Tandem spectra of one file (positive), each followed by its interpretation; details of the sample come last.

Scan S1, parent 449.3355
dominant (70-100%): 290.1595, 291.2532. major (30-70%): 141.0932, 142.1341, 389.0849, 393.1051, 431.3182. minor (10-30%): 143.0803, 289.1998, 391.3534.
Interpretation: Ion formula probably C26H45N2O4+. tR 1994 s.

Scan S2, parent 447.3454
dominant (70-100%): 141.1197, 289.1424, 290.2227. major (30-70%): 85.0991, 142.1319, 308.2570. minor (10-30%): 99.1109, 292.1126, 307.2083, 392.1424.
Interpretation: Ion formula probably C28H47O4+. Some main peaks are unassigned, so the spectrum may be mixed. tR 1995 s.

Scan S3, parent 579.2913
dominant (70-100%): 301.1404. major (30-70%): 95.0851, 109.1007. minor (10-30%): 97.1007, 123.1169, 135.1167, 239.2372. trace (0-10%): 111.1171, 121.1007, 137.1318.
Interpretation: Ion formula probably C32H44NaO8+. (p = 0.59). tR 2000 s.
Annotated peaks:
95.0851 = C7H11+
97.1007 = C7H13+
109.1007 = C8H13+
111.1171 = C8H15+
121.1007 = C9H13+
123.1169 = C9H15+
135.1167 = C10H15+
137.1318 = C10H17+
239.2372 = C16H31O+
301.1404 = C16H22NaO4+

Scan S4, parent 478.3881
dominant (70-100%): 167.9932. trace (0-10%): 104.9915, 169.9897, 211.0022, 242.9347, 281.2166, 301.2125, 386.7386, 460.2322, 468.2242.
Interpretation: Ion formula probably C29H52NO4+. This scan alone may not settle the call. tR 2001 s.

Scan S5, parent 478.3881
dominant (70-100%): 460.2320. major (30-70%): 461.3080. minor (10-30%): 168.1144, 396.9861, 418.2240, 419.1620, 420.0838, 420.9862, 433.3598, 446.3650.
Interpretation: Ion formula probably C29H52NO4+. This scan alone may not settle the call. Some main peaks are unassigned, so the spectrum may be mixed. tR 2002 s.

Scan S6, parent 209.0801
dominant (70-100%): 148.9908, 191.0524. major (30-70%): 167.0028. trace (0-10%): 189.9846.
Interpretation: Ion formula probably C11H13O4+. This scan alone may not settle the call. Some main peaks are unassigned, so the spectrum may be mixed. tR 2004 s.

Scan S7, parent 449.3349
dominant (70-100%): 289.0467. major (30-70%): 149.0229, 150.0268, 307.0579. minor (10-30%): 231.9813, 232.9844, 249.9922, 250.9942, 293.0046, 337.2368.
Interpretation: Ion formula probably C26H45N2O4+. This scan alone may not settle the call. tR 2004 s.

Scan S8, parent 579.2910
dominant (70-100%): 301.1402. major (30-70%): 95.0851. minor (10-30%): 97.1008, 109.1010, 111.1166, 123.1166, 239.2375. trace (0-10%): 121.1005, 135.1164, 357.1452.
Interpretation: Ion formula probably C32H44NaO8+. (p = 0.59). tR 2011 s.
Annotated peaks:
95.0851 = C7H11+
97.1008 = C7H13+
109.1010 = C8H13+
111.1166 = C8H15+
121.1005 = C9H13+
123.1166 = C9H15+
135.1164 = C10H15+
301.1402 = C16H22NaO4+
357.1452 = C22H22NaO3+

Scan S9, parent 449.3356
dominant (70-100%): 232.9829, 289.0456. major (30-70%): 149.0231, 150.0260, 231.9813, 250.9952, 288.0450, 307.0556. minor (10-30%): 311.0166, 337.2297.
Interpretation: Ion formula probably C26H45N2O4+. This scan alone may not settle the call. tR 2014 s.

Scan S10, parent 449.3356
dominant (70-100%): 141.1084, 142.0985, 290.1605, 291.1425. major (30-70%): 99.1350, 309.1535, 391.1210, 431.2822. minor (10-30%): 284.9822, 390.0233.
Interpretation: Ion formula probably C26H45N2O4+. This scan alone may not settle the call. tR 2014 s.

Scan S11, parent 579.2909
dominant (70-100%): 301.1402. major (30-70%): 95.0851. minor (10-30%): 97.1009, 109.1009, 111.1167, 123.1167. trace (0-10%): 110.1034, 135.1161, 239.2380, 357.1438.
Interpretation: Ion formula probably C32H44NaO8+. (p = 0.59). tR 2021 s.
Annotated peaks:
95.0851 = C7H11+
97.1009 = C7H13+
109.1009 = C8H13+
111.1167 = C8H15+
123.1167 = C9H15+
135.1161 = C10H15+
301.1402 = C16H22NaO4+

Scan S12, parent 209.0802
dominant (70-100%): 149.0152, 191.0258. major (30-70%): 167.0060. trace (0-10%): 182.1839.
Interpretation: Ion formula probably C11H13O4+. Some main peaks are unassigned, so the spectrum may be mixed. tR 2023 s.

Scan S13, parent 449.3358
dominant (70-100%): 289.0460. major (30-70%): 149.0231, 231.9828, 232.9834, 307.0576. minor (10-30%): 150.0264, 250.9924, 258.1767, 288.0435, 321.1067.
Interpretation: Ion formula probably C26H45N2O4+. This scan alone may not settle the call. tR 2023 s.

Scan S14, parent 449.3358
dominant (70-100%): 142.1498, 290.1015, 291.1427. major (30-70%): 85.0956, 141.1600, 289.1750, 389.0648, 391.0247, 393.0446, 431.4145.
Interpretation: Ion formula probably C26H45N2O4+. This scan alone may not settle the call. Some main peaks are unassigned, so the spectrum may be mixed. tR 2024 s.

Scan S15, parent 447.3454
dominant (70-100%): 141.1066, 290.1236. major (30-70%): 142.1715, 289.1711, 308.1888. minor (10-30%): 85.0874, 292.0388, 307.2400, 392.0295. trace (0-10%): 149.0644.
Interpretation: Ion formula probably C28H47O4+. This scan alone may not settle the call. Some main peaks are unassigned, so the spectrum may be mixed. tR 2025 s.

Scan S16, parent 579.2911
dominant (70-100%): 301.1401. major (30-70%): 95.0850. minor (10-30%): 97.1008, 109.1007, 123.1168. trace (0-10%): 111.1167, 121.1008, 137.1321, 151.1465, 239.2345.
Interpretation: Ion formula probably C32H44NaO8+. (p = 0.59). tR 2031 s.
Annotated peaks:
95.0850 = C7H11+
97.1008 = C7H13+
109.1007 = C8H13+
111.1167 = C8H15+
121.1008 = C9H13+
123.1168 = C9H15+
137.1321 = C10H17+
301.1401 = C16H22NaO4+

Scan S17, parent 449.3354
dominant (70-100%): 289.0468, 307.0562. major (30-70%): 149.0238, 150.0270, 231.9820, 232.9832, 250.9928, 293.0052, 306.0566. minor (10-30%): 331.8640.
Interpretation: Ion formula probably C26H45N2O4+. This scan alone may not settle the call. tR 2033 s.

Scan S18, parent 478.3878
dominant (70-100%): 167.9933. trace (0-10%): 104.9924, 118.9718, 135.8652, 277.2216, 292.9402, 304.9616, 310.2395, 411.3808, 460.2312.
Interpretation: Ion formula probably C29H52NO4+. This scan alone may not settle the call. tR 2041 s.

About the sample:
Organism: Homo sapiens
Instrument: LTQ Velos ETD
Clinical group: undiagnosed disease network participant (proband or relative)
Method: LC-MS/MS lipidomics positive mode
Material: blood plasma
Study: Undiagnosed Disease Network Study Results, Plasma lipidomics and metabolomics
